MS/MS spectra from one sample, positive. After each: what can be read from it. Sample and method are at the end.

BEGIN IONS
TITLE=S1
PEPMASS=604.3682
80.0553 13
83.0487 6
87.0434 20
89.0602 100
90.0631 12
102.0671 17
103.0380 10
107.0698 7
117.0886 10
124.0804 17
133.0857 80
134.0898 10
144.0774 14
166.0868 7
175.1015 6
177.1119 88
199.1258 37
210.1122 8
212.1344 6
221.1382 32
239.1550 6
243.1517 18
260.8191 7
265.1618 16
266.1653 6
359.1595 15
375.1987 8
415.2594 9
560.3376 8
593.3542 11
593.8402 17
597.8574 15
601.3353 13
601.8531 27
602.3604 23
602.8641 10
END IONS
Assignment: Ion formula probably C30H54NO11+. This scan alone may not settle the call. Confidence 0.89. tR 3.6 min.

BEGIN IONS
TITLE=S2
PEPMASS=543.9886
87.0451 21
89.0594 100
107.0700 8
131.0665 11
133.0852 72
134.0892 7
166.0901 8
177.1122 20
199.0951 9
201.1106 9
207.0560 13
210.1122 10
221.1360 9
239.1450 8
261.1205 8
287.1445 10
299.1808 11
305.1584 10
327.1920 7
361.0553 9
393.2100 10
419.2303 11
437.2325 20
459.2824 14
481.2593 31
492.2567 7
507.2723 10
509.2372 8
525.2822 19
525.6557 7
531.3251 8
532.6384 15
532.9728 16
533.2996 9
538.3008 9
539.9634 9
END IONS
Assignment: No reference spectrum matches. No formula scored well. By mass alone: 107.0700 C4H11O3+, 89.0594 C4H9O2+. tR 3.6 min.

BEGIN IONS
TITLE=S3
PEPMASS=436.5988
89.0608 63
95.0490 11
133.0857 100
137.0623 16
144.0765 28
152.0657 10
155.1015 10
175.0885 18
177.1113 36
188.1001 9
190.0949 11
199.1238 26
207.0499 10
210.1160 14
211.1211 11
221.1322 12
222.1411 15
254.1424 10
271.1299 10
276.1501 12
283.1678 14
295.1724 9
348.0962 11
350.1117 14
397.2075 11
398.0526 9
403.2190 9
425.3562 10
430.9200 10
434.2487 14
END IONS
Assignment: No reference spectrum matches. No formula scored well. By mass alone: 144.0765 C5H10N3O2+, 133.0857 C6H13O3+, 95.0490 C6H7O+. tR 3.6 min.

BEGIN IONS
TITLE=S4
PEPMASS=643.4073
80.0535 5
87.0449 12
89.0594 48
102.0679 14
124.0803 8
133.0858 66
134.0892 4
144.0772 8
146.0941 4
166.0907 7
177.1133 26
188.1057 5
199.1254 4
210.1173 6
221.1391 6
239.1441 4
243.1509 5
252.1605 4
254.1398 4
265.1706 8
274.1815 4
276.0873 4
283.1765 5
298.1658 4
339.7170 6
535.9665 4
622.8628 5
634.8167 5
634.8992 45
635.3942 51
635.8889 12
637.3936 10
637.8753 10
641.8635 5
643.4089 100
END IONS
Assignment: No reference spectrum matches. No formula scored well. By mass alone: 133.0858 C6H13O3+, 89.0594 C4H9O2+. tR 3.6 min.

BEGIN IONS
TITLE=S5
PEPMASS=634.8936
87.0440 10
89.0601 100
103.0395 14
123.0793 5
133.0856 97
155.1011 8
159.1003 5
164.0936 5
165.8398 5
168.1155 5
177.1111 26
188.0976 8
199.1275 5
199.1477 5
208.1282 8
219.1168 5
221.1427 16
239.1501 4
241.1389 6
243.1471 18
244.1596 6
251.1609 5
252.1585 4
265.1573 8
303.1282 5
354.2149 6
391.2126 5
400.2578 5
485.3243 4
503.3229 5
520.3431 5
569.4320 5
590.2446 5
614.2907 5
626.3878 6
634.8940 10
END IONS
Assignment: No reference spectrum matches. No formula scored well. By mass alone: 133.0856 C6H13O3+, 89.0601 C4H9O2+, 87.0440 C4H7O2+. tR 3.6 min.

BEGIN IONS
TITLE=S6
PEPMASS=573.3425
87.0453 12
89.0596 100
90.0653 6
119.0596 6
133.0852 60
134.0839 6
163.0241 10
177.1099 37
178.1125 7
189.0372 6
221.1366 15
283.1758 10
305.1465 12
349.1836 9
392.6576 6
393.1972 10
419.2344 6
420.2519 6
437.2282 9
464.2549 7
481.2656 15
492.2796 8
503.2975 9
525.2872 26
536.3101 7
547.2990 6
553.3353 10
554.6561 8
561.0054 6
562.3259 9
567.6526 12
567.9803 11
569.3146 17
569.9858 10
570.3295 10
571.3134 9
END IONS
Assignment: Assigned ions: 283.1758 C12H27O7+, 163.0241 C5H7O6+. Ion formula probably C33H49O8+. Confidence 0.57. tR 3.6 min.

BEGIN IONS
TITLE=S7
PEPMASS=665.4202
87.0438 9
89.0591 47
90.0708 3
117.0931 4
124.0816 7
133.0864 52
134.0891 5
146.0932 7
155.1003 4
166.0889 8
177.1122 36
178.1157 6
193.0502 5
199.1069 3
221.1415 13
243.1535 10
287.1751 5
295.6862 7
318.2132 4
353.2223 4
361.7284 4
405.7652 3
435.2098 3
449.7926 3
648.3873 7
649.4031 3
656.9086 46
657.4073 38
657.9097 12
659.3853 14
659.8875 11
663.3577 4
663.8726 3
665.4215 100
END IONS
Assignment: Ion formula probably C32H66KO11+. This scan alone may not settle the call. tR 3.6 min.

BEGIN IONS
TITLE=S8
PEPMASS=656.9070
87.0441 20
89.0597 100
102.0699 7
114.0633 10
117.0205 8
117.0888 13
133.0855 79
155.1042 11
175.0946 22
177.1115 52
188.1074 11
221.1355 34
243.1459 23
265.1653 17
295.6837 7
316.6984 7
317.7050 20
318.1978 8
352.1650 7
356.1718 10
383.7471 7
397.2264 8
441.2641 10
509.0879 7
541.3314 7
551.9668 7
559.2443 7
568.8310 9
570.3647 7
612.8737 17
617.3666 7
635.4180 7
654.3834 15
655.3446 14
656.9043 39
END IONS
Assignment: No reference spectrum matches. No formula scored well. By mass alone: 133.0855 C6H13O3+, 89.0597 C4H9O2+, 87.0441 C4H7O2+. tR 3.6 min.

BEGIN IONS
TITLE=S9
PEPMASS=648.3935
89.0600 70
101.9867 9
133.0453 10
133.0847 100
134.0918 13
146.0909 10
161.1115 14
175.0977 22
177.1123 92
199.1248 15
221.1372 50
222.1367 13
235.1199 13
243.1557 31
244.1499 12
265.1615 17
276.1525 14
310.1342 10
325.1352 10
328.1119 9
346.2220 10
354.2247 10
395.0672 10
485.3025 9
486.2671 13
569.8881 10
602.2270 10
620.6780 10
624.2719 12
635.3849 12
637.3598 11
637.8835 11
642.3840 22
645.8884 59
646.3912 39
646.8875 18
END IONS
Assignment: Ion formula probably C32H58NO12+. This scan alone may not settle the call. Confidence 0.83. tR 3.6 min.

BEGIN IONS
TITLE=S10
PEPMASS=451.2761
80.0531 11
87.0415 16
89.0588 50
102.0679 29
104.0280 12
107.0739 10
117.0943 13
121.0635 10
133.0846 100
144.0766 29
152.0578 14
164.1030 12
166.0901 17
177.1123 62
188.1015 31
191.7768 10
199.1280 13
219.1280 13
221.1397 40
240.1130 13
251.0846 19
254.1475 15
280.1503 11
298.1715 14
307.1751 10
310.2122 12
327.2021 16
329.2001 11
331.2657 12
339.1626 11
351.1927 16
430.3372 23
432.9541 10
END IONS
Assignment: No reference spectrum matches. No formula scored well. By mass alone: 144.0766 C5H10N3O2+, 89.0588 C4H9O2+. tR 3.6 min.

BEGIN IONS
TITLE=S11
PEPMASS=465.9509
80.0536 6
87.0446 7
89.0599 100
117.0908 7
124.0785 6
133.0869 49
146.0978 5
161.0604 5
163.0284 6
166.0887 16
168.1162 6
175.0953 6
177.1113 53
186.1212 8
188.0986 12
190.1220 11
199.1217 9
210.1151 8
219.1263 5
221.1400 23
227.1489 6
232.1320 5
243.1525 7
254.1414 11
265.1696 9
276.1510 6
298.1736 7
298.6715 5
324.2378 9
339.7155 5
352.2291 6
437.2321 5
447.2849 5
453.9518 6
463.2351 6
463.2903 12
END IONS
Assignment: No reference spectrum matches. No formula scored well. By mass alone: 117.0908 C6H13O2+, 89.0599 C4H9O2+, 87.0446 C4H7O2+. tR 3.7 min.

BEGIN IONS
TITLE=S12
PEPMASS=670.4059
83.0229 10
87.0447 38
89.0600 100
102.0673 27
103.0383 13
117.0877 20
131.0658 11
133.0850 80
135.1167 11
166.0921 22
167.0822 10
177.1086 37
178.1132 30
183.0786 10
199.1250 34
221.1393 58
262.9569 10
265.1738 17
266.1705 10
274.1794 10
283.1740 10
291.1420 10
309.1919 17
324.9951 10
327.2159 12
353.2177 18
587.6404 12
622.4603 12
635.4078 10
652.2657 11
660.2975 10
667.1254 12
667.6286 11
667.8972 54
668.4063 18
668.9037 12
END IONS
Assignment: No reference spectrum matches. No formula scored well. By mass alone: 135.1167 C10H15+, 103.0383 C4H7O3+, 89.0600 C4H9O2+. tR 3.7 min.

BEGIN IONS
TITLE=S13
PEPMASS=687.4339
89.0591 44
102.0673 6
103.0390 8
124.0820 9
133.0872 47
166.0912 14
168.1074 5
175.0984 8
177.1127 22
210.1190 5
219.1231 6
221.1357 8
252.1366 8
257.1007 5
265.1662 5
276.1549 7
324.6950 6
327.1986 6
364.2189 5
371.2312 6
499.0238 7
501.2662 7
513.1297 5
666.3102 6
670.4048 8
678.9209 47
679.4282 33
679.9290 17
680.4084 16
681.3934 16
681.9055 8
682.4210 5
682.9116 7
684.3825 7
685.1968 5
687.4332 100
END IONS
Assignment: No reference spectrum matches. No formula scored well. Neutral losses: NH3 to 670.4048. By mass alone: 103.0390 C4H7O3+, 89.0591 C4H9O2+. tR 3.7 min.

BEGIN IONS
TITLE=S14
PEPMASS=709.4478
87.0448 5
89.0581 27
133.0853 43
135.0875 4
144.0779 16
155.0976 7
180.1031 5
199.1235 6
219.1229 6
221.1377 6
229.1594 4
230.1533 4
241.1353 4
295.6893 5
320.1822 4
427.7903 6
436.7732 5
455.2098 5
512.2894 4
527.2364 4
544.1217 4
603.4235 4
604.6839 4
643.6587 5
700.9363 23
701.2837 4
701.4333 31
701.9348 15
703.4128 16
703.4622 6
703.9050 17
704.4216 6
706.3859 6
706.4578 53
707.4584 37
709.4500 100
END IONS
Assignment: Ion formula probably C34H65N2O13+. Another ion of the same compound would help confirm this. Some main peaks are unassigned, so the spectrum may be mixed. tR 3.7 min.

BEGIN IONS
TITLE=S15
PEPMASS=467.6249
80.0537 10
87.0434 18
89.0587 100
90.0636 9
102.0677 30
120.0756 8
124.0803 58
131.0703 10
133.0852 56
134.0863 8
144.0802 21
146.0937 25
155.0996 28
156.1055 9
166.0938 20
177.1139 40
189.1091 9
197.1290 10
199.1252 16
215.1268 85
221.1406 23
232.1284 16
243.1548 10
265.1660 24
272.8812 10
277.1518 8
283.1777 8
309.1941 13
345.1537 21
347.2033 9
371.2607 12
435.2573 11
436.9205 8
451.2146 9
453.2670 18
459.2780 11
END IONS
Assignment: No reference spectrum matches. No formula scored well. By mass alone: 144.0802 C10H10N+, 131.0703 C6H11O3+, 87.0434 C4H7O2+. tR 3.7 min.

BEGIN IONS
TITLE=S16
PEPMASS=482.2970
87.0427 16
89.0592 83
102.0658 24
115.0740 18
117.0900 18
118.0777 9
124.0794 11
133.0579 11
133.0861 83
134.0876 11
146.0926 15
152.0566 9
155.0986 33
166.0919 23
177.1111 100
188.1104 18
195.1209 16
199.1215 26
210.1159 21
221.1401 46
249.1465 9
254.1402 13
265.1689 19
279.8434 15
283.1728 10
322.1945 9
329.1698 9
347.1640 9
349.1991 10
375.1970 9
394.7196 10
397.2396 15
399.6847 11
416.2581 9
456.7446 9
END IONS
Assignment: Ion formula probably C22H44NO10+. This spectrum alone may not be enough to confirm it. Confidence 0.59. tR 3.7 min.

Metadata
Organism or sample type: Homo sapiens
Acquired on: maXis
Study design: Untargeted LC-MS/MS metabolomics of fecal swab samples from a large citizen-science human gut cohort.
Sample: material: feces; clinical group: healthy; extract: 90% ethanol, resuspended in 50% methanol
Dataset: AmericanGut3K dataset
